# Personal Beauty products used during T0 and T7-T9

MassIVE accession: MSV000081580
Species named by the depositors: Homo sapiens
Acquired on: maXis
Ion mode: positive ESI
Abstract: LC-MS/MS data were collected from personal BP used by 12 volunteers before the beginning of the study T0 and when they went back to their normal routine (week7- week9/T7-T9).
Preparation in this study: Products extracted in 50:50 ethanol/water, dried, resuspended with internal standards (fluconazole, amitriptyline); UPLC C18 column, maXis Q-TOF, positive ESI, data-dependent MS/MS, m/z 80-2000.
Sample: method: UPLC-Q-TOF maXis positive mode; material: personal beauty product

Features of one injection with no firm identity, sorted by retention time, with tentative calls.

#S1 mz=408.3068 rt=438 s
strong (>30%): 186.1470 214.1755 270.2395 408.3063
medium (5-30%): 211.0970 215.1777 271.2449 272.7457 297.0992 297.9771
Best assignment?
Tentative composition C22H43NNaO4+. This ion alone may not settle the call.

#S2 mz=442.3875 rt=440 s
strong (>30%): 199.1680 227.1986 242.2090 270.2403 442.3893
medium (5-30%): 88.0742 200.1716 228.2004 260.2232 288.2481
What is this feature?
Candidate ion formulas, none certain: C26H52NO4+ 0.42. Small ions: 88.0742 C4H10NO+.

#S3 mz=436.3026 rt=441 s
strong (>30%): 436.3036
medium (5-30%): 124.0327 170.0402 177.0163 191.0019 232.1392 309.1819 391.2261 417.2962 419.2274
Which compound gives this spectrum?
Composition C23H43NNaO5+; not identified further. This ion alone may not settle the call.
